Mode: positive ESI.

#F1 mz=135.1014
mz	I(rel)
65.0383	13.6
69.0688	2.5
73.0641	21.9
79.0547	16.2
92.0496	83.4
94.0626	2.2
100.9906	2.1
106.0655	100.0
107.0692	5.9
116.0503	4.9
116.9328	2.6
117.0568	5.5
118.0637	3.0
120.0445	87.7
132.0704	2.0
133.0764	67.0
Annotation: Likely formula C6H14O3 ([M+H]+, ion C6H15O3+). Much of the strong signal is not assigned to this ion. RT 5.4 min.

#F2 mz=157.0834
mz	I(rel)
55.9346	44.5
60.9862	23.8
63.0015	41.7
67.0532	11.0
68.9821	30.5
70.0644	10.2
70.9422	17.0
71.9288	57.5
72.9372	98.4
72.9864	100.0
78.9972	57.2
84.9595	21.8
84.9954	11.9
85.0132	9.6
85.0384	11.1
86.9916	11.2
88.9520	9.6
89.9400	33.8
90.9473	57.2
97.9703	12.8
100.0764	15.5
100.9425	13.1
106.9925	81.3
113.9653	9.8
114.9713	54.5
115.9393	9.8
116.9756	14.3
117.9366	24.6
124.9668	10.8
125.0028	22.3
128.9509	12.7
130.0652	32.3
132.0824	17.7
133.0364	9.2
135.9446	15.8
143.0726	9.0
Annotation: Small ions: 100.0764 C5H10NO+. RT 5.4 min.

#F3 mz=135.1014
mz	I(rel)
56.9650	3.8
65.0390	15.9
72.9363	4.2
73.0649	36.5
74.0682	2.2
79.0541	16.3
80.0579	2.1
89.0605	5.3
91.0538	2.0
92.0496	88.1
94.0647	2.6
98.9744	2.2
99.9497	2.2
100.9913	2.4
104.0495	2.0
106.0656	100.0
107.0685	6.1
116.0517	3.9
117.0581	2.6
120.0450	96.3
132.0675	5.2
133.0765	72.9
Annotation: Likely formula C6H14O3 ([M+H]+, ion C6H15O3+). Much of the strong signal is not assigned to this ion. RT 5.4 min.

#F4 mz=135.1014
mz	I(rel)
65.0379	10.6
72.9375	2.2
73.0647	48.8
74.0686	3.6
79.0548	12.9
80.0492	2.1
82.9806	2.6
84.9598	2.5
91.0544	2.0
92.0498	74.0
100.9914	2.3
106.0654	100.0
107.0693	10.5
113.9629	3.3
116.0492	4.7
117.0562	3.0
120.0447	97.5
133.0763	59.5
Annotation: Likely formula C6H14O3 ([M+H]+, ion C6H15O3+). Much of the strong signal is not assigned to this ion. RT 5.4 min.

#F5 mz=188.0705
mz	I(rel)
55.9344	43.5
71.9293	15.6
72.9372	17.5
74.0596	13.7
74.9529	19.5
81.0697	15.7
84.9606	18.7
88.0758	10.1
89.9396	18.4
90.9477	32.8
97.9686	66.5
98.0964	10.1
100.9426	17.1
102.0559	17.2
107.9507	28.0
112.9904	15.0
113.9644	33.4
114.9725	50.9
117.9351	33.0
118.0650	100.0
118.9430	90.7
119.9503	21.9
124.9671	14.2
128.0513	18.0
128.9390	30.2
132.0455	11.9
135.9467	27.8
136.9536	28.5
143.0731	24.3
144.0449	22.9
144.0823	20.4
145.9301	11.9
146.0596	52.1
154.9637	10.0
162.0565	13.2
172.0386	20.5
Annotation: Best ion formula, uncertain: C11H10NO2+. Much of the strong signal is not assigned to this ion. RT 5.5 min.

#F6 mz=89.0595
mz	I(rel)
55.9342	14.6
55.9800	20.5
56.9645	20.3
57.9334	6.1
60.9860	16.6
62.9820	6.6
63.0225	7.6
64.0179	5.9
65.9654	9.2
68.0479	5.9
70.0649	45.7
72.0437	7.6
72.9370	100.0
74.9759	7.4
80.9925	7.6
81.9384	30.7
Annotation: No annotation. RT 5.5 min.

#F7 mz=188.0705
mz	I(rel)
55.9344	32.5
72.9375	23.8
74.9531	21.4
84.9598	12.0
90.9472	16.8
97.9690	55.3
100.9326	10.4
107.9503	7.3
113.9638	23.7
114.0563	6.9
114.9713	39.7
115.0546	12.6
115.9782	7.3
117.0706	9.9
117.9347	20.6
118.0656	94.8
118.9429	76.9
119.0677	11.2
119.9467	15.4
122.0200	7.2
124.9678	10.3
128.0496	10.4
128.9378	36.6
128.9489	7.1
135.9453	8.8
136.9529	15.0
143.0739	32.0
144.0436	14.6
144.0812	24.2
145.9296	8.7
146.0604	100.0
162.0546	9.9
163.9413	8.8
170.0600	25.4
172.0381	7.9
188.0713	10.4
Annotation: Ion formula C11H10NO2+; adduct and structure open. Much of the strong signal is not assigned to this ion. RT 5.5 min.

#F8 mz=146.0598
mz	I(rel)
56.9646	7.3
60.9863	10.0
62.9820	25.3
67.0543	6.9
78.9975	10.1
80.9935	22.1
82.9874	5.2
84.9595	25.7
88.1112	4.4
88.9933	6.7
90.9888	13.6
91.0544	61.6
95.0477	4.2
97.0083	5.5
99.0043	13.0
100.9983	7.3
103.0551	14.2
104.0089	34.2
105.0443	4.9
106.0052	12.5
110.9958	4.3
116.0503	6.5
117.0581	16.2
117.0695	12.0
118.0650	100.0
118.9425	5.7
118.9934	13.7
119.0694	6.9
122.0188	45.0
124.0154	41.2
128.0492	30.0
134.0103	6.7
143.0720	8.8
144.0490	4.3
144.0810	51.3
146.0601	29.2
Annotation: Ion formula C9H8NO+; adduct and structure open. May be an in-source fragment. Much of the strong signal is not assigned to this ion. RT 5.6 min.

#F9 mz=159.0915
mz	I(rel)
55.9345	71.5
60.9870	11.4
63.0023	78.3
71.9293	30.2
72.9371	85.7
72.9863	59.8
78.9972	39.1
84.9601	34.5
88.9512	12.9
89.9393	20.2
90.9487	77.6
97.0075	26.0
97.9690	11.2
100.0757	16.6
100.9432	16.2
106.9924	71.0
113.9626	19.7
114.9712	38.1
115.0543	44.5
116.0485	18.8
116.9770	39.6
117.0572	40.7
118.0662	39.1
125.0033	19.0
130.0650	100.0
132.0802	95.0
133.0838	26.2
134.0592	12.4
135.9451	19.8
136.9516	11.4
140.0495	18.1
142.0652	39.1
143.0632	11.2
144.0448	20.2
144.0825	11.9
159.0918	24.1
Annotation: Best ion formula, uncertain: C10H11N2+. Much of the strong signal is not assigned to this ion. RT 5.6 min.

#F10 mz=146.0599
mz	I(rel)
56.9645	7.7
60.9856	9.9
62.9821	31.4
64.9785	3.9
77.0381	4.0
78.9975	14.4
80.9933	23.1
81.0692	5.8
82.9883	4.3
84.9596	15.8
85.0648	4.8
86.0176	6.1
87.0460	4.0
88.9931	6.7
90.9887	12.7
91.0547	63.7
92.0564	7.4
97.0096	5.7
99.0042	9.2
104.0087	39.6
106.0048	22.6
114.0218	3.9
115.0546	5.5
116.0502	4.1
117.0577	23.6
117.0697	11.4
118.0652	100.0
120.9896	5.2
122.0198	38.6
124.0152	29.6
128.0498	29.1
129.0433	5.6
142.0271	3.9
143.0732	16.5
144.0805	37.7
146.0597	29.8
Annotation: Ion formula C9H8NO+; adduct and structure open. May be an in-source fragment. Much of the strong signal is not assigned to this ion. RT 5.6 min.

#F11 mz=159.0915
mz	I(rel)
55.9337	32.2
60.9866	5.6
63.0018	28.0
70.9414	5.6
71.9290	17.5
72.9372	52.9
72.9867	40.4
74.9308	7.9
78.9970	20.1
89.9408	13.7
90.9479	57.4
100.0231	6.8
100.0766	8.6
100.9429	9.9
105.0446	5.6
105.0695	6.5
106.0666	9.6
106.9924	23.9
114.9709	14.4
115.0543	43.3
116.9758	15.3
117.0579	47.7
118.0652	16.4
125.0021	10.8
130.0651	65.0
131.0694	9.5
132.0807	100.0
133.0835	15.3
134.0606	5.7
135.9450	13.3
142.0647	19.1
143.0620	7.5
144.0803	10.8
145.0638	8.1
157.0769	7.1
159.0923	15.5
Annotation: Likely formula C10H10N2 ([M+H]+, ion C10H11N2+). Much of the strong signal is not assigned to this ion. RT 5.6 min.

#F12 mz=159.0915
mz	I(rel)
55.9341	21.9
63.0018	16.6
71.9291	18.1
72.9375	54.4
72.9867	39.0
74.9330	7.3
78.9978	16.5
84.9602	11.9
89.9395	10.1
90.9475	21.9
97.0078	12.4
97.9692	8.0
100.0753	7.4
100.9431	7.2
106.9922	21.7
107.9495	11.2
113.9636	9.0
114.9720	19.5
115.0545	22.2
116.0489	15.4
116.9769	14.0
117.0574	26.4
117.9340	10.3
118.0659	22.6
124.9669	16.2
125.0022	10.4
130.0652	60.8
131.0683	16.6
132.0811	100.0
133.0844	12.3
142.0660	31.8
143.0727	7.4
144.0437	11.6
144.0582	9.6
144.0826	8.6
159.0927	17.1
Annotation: Likely formula C10H10N2 ([M+H]+, ion C10H11N2+). Much of the strong signal is not assigned to this ion. RT 5.7 min.

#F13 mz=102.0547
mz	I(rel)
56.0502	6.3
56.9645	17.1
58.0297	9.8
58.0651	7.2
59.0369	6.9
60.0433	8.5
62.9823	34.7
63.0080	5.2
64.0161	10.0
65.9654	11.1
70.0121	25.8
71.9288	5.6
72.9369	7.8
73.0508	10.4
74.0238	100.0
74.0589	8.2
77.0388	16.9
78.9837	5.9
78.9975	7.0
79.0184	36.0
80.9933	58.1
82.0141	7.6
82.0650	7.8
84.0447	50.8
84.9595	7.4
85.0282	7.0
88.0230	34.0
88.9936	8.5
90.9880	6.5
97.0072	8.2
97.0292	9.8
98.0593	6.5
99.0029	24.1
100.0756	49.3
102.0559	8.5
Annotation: Likely formula C4H7NO2 ([M+H]+, ion C4H8NO2+). Much of the strong signal is not assigned to this ion. RT 5.7 min.

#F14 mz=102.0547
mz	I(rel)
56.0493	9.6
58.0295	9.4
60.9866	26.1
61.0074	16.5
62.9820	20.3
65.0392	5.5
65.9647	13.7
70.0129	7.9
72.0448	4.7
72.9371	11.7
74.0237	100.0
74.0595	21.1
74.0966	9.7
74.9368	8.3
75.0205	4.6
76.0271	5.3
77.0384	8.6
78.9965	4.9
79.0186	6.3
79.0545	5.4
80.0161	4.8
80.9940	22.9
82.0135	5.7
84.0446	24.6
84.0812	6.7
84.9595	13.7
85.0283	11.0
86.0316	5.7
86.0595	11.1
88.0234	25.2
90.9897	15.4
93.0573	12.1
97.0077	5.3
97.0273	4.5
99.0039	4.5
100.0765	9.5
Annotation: Likely formula C4H7NO2 ([M+H]+, ion C4H8NO2+). Much of the strong signal is not assigned to this ion. RT 5.8 min.

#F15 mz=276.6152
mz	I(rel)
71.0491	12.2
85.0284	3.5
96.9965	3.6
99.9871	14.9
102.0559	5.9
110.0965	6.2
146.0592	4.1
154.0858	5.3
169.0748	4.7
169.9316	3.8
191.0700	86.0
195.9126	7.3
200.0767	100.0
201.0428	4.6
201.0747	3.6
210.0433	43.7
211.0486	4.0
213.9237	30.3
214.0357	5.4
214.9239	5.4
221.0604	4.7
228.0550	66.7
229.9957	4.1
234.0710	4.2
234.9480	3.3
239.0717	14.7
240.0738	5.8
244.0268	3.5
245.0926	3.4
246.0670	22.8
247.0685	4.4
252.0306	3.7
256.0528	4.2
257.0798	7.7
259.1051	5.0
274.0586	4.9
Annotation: Not annotated. RT 5.9 min.

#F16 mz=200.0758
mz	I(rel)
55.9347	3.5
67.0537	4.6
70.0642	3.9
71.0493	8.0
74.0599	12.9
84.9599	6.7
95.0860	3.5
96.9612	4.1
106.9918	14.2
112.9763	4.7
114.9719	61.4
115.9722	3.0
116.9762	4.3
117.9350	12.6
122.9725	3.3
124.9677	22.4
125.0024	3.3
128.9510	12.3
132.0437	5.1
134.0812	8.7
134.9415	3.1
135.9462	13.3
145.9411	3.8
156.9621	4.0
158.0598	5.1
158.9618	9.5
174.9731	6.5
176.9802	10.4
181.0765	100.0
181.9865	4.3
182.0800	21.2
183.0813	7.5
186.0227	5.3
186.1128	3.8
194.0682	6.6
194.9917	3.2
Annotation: Small ions: 134.0812 C5H12NO3+. RT 5.9 min.

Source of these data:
Source: Pseudomonas aurantiaca
Instrument: maXis
Preparation in this study: Cultures grown in DMBgly, KsB, MM9 or R4 media; extracts analysed by LC-MS/MS on a maXis qTOF.
Strain: PB-St2
Study: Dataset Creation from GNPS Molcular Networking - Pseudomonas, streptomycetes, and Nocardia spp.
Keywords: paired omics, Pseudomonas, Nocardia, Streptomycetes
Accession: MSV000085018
